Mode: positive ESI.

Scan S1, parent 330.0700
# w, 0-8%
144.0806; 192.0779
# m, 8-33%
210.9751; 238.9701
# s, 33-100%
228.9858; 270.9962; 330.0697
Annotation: Losses from the precursor: C3H9N to 270.9962. By mass alone: 144.0806 C10H10N+. Tentative formulas, best first: C10H17KN3O7+ 0.25. Observed at 2.9 min.

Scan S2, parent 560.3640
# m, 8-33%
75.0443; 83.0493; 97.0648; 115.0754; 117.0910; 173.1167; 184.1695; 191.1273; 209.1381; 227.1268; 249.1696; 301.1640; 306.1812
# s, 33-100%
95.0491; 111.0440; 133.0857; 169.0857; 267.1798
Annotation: By mass alone: 133.0857 C6H13O3+, 117.0910 C6H13O2+, 115.0754 C6H11O2+, 111.0440 C6H7O2+, 97.0648 C6H9O+, 95.0491 C6H7O+, 83.0493 C5H7O+, 75.0443 C3H7O2+. Often a marker: 133.0857 (polyethylene glycol unit); isomers are possible. Tentative formulas, best first: C25H54NO12+ 0.47. Observed at 2.9 min.

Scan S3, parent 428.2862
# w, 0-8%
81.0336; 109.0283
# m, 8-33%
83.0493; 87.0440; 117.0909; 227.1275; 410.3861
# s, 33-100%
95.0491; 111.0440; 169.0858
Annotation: By mass alone: 117.0909 C6H13O2+, 111.0440 C6H7O2+, 109.0283 C6H5O2+, 95.0491 C6H7O+, 87.0440 C4H7O2+, 83.0493 C5H7O+. Tentative formulas, best first: C19H42NO9+ 0.33. Observed at 2.8 min.

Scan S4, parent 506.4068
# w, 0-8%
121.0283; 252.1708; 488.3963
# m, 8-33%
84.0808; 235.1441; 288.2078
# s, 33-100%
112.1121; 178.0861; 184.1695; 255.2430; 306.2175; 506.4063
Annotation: By mass alone: 112.1121 C7H14N+, 84.0808 C5H10N+. Observed at 2.8 min.

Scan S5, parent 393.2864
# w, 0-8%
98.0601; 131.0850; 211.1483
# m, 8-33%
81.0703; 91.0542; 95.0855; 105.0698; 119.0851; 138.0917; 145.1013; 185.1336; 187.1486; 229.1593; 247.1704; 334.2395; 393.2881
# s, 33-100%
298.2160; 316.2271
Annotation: By mass alone: 145.1013 C11H13+, 138.0917 C8H12NO+, 131.0850 C10H11+, 119.0851 C9H11+, 105.0698 C8H9+, 98.0601 C5H8NO+, 95.0855 C7H11+, 91.0542 C7H7+, 81.0703 C6H9+. Tentative formulas, best first: C21H37N4O3+ 0.41. Observed at 3.1 min.

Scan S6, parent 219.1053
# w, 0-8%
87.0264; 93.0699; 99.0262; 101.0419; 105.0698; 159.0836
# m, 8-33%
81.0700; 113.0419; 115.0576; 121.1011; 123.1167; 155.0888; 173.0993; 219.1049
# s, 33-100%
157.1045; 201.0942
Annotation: Ion C10H19O3S+, likely [M+H]+ of C10H18O3S; structure open. Observed at 3.2 min.
Fragment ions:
  81.0700 C6H9+ (C4H10O3S lost)
  87.0264 C4H7S+ (C6H12O3 lost)
  93.0699 C7H9+ (C3H10O3S lost)
  99.0262 C5H7S+ (C5H12O3 lost)
  101.0419 C5H9S+ (C5H10O3 lost)
  105.0698 C8H9+ (C2H10O3S lost)
  113.0419 C6H9S+ (C4H10O3 lost)
  115.0576 C6H11S+ (C4H8O3 lost)
  121.1011 C9H13+ (CH6O3S lost)
  123.1167 C9H15+ (CH4O3S lost)
  155.0888 C9H15S+ (CH2O2 + H2O lost)
  157.1045 C9H17S+ (CH2O3 lost)
  159.0836 C8H15OS+ (C2H4O2 lost)
  173.0993 C9H17OS+ (CH2O2 lost)
  201.0942 C10H17O2S+ (H2O lost)
  219.1049 C10H19O3S+ (precursor)

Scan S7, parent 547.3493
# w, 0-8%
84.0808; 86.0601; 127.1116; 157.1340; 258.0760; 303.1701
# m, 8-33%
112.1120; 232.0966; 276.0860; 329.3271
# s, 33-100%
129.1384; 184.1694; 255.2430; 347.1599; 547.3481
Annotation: By mass alone: 157.1340 C8H17N2O+, 129.1384 C7H17N2+, 127.1116 C8H15O+, 112.1120 C7H14N+, 86.0601 C4H8NO+. Tentative formulas, best first: C29H47N4O6+ 0.33. Observed at 2.9 min.

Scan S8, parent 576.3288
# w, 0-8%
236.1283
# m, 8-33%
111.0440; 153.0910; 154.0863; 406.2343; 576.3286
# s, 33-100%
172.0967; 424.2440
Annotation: By mass alone: 172.0967 C8H14NO3+, 154.0863 C8H12NO2+, 111.0440 C6H7O2+. Tentative formulas, best first: C30H46N3O8+ 0.34; C28H51NO9P+ 0.26. Observed at 3.2 min.

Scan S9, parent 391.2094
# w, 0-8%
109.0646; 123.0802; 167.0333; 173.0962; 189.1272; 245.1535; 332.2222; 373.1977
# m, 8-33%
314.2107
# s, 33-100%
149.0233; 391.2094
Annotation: Best ion formula, uncertain: C20H32NaO6+. Observed at 3.2 min.
Fragment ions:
  109.0646 C7H9O+
  123.0802 C8H11O+
  149.0233 C8H5O3+
  167.0333 C8H7O4+
  173.0962 C12H13O+
  189.1272 C13H17O+
  245.1535 C16H21O2+ (C4H11NaO4 lost)
  373.1977 C20H30NaO5+ (H2O lost)
  391.2094 C20H32NaO6+ (precursor)

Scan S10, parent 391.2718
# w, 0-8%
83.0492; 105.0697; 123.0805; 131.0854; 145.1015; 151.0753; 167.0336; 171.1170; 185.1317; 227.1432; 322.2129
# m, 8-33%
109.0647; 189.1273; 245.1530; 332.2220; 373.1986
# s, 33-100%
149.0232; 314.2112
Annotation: By mass alone: 171.1170 C13H15+, 131.0854 C10H11+, 123.0805 C8H11O+, 109.0647 C7H9O+, 83.0492 C5H7O+. Observed at 3.2 min.

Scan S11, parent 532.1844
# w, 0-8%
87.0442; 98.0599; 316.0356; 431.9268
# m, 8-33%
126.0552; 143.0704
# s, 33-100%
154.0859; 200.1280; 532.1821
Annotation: By mass alone: 154.0859 C8H12NO2+, 143.0704 C7H11O3+, 126.0552 C6H8NO2+, 98.0599 C5H8NO+, 87.0442 C4H7O2+. Tentative formulas, best first: C23H34NO11S+ 0.27. Observed at 2.8 min.

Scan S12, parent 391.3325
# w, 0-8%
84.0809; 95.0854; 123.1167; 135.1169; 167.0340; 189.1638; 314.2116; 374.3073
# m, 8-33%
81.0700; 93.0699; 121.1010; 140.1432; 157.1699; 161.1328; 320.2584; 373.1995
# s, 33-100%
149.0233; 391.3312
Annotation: By mass alone: 161.1328 C12H17+, 157.1699 C9H21N2+, 140.1432 C9H18N+, 135.1169 C10H15+, 123.1167 C9H15+, 121.1010 C9H13+, 95.0854 C7H11+, 93.0699 C7H9+, 84.0809 C5H10N+, 81.0700 C6H9+. Observed at 3.3 min.

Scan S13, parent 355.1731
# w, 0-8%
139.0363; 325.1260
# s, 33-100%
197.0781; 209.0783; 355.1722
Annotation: Tentative formulas, best first: C16H28NaO7+ 0.51. The first would be C16H28O7 as [M+Na]+. Under C16H28NaO7+: fragment formulas: 325.1260 C14H22NaO7+, 209.0783 C9H14NaO4+, 197.0781 C8H14NaO4+, 139.0363 C5H8NaO3+. Observed at 3.0 min.

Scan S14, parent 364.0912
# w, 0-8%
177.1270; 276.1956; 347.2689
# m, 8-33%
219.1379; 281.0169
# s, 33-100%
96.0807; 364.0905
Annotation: By mass alone: 96.0807 C6H10N+. Tentative formulas, best first: C18H23BrNO2+ 0.20; C12H19N3O8P+ 0.12. Observed at 3.2 min.

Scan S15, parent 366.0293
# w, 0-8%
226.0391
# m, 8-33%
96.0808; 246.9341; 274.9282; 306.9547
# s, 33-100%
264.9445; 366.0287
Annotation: Likely inorganic or metal-containing ion. Observed at 3.2 min.

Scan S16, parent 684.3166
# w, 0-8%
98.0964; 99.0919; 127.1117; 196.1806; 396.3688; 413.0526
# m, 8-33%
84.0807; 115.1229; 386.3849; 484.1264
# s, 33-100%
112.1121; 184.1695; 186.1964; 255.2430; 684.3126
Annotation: By mass alone: 115.1229 C6H15N2+, 112.1121 C7H14N+, 98.0964 C6H12N+, 84.0807 C5H10N+. Observed at 3.0 min.

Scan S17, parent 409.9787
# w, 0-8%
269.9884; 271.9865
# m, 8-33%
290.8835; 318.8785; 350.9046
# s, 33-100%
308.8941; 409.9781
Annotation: Likely inorganic or metal-containing ion. Observed at 3.3 min.

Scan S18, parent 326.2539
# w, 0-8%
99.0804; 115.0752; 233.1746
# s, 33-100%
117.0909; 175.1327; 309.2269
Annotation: Tentatively PPG (5), CC(O)COC(C)COC(C)COC(C)COC(C)CO or a related isomer (C15H32O6, [M+NH4]+). Likely class: Organooxygen compounds. Observed at 3.0 min.
Fragment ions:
  99.0804 C6H11O+
  115.0752 C6H11O2+
  117.0909 C6H13O2+
  175.1327 C9H19O3+ (C6H17NO3 lost)
  233.1746 C12H25O4+ (C3H11NO2 lost)
  309.2269 C15H33O6+ (NH3 lost)
Candidates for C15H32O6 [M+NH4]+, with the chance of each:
  0.33 PPG (5), CC(O)COC(C)COC(C)COC(C)COC(C)CO
  0.22 OCCCOCCCOCCCOCCCOCCCO
  0.06 CC(O)COCC(C)OCC(C)OCC(C)OCC(C)O (in silico)
  0.04 CC(O)COC(C)COCC(C)OCC(C)OCC(C)O
  0.03 CC(O)COCC(C)OC(C)COCC(C)OC(C)CO
  0.32 something else

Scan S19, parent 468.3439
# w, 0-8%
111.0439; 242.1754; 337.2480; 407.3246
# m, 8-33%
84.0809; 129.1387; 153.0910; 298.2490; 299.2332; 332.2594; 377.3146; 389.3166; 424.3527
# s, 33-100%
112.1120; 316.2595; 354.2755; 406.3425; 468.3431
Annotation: Ion C25H46N3O5+, likely [M+H]+ of C25H45N3O5; structure open. Observed at 3.3 min.
Fragment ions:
  84.0809 C5H10N+
  111.0439 C6H7O2+
  112.1120 C7H14N+
  129.1387 C7H17N2+
  153.0910 C9H13O2+
  242.1754 C13H24NO3+
  298.2490 C16H32N3O2+ (C9H14O3 lost)
  299.2332 C16H31N2O3+ (C9H15NO2 lost)
  316.2595 C16H34N3O3+ (C9H12O2 lost)
  332.2594 C21H34NO2+ (C4H12N2O3 lost)
  337.2480 C19H33N2O3+ (C6H13NO2 lost)
  354.2755 C19H36N3O3+ (C6H10O2 lost)
  377.3146 C23H41N2O2+ (C2H5NO3 lost)
  389.3166 C24H41N2O2+ (CH5NO3 lost)
  406.3425 C24H44N3O2+ (CH2O3 lost)
  424.3527 C24H46N3O3+ (CO2 lost)
  468.3431 C25H46N3O5+ (precursor)

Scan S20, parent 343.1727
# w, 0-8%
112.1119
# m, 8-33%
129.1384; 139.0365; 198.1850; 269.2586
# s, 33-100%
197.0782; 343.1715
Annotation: By mass alone: 129.1384 C7H17N2+, 112.1119 C7H14N+. Tentative formulas, best first: C15H28NaO7+ 0.28. Observed at 2.9 min.

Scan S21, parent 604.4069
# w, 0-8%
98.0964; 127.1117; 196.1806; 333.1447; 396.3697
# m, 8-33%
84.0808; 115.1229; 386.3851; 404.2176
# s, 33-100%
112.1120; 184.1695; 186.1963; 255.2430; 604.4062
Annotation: Ion C32H54N5O6+, likely [M+H]+ of C32H53N5O6; structure open. Observed at 2.9 min.
Fragment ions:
  84.0808 C5H10N+
  98.0964 C6H12N+
  112.1120 C7H14N+
  115.1229 C6H15N2+
  127.1117 C8H15O+
  184.1695 C11H22NO+
  186.1963 C10H24N3+
  196.1806 C11H22N3+
  255.2430 C15H31N2O+
  333.1447 C17H21N2O5+
  386.3851 C21H48N5O+
  396.3697 C22H46N5O+
  404.2176 C21H30N3O5+
  604.4062 C32H54N5O6+ (precursor)

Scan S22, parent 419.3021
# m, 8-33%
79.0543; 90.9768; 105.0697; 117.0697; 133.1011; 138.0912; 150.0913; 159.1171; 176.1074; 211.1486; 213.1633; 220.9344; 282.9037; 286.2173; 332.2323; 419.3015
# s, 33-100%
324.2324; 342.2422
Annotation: By mass alone: 159.1171 C12H15+, 150.0913 C9H12NO+, 138.0912 C8H12NO+, 133.1011 C10H13+, 117.0697 C9H9+, 105.0697 C8H9+, 79.0543 C6H7+. Tentative formulas, best first: C23H39N4O3+ 0.31. Observed at 3.3 min.

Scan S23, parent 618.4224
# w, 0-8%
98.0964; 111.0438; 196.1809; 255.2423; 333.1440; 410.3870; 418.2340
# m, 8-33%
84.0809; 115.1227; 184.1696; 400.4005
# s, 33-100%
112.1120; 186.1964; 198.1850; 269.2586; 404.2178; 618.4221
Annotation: Ion C33H56N5O6+, likely [M+H]+ of C33H55N5O6; structure open. Observed at 3.1 min.
Fragment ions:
  84.0809 C5H10N+
  98.0964 C6H12N+
  111.0438 C6H7O2+
  112.1120 C7H14N+
  115.1227 C6H15N2+
  184.1696 C11H22NO+
  186.1964 C10H24N3+
  196.1809 C11H22N3+
  198.1850 C12H24NO+
  255.2423 C15H31N2O+
  269.2586 C16H33N2O+
  333.1440 C17H21N2O5+
  400.4005 C22H50N5O+
  404.2178 C21H30N3O5+
  418.2340 C22H32N3O5+
  618.4221 C33H56N5O6+ (precursor)

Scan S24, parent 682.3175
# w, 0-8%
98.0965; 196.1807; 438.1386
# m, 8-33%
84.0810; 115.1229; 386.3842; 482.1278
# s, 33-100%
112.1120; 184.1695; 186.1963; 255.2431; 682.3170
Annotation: By mass alone: 115.1229 C6H15N2+, 112.1120 C7H14N+, 98.0965 C6H12N+, 84.0810 C5H10N+. Observed at 3.1 min.

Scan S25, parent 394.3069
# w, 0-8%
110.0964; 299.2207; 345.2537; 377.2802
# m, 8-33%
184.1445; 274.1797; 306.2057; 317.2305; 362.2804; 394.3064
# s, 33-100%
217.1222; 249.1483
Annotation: Ion C22H40N3O3+, likely [M+H]+ of C22H39N3O3; structure open. Observed at 3.2 min.
Fragment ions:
  110.0964 C7H12N+
  184.1445 C9H18N3O+
  249.1483 C15H21O3+ (C7H19N3 lost)
  306.2057 C18H28NO3+ (C4H12N2 lost)
  345.2537 C21H33N2O2+ (CH7NO lost)
  362.2804 C21H36N3O2+ (CH4O lost)
  377.2802 C22H37N2O3+ (NH3 lost)
  394.3064 C22H40N3O3+ (precursor)

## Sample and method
Source: Tunicata
Acquired on: 6545 Q-TOF LC/MS
Preparation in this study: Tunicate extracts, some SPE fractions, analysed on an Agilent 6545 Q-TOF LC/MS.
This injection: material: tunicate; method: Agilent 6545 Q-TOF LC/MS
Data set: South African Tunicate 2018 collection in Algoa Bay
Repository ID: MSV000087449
